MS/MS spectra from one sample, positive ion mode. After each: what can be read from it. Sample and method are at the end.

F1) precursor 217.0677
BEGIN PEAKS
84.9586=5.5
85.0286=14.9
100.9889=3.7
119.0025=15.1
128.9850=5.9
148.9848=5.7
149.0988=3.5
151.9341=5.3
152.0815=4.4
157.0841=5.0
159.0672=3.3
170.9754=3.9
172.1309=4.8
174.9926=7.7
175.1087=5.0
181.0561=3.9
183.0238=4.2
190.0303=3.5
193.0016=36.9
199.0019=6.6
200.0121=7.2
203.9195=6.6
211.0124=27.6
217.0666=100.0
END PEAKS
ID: Best ion formula, uncertain: C7H14NaO6+. The call may need more than this one scan. Eluted at 0.4 min.

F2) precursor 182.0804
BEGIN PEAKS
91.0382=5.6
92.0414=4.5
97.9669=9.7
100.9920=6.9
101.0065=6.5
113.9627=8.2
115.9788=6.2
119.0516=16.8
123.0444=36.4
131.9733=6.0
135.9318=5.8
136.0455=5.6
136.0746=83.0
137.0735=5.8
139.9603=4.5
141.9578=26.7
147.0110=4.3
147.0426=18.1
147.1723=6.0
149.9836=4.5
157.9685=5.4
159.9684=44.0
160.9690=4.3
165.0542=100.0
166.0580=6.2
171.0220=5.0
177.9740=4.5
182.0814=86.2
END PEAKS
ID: Precursor loses NH3 to 165.0542, H2O + NH3 to 147.0426, CH2O2 to 136.0746. Eluted at 0.4 min.

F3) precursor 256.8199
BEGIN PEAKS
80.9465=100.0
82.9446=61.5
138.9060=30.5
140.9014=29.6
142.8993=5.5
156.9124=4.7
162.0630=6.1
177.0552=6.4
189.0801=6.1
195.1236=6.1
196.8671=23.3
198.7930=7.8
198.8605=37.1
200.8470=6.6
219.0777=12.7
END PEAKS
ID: Likely inorganic or metal-containing ion. Confidence 0.80. Eluted at 0.3 min.

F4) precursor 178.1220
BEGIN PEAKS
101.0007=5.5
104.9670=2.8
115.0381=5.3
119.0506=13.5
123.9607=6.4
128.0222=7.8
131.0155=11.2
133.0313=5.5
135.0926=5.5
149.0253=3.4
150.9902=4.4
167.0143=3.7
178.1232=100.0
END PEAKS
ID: Best ion formula, uncertain: C11H16NO+. A better scan would help confirm this. Eluted at 0.4 min.

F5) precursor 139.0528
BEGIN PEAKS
79.0202=100.0 "C2H7OS+ loss of CH4N2O"
80.9468=26.5
84.0589=3.7
84.9599=5.7
120.9911=3.0
128.0205=5.8
139.0505=19.1
END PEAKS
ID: Ion C3H11N2O2S+, likely [M+H]+ of C3H10N2O2S; structure open. A better scan would help confirm this. Confidence 0.76. Eluted at 0.3 min.

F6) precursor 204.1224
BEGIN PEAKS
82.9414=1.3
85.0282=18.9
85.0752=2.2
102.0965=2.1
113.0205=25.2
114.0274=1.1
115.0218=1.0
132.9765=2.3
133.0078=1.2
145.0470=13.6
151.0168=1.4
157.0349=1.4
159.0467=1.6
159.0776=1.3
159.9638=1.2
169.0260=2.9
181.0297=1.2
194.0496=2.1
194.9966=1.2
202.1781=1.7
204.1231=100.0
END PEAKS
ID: Ion formula C9H18NO4+; adduct and structure open. A better scan would help confirm this. Eluted at 0.4 min.

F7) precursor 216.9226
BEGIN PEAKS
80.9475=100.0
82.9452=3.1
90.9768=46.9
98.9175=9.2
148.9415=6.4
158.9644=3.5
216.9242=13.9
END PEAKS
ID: Likely salt cluster ion: C2O2ClF3Na3+. Confidence 0.97. Eluted at 0.3 min.

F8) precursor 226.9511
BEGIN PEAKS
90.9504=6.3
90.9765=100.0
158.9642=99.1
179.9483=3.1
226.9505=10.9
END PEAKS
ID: Likely inorganic or metal-containing ion. Confidence 0.80. Eluted at 0.3 min.

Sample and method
Source: Mus musculus
Mass spectrometer: Bruker impact HD (Q-TOF)
Study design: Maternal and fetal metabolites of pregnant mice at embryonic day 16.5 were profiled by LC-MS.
Sample: time: embryonic day 16.5
Data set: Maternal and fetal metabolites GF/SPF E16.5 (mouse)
